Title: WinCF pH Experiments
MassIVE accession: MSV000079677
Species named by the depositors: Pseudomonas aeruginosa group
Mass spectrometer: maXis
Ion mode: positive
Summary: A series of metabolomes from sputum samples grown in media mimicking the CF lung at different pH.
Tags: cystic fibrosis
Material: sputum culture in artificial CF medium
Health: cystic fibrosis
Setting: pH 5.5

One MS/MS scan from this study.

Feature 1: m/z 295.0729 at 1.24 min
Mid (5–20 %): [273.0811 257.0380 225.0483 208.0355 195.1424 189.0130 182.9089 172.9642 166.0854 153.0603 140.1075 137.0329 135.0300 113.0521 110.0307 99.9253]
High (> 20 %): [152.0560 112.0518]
Not annotated.
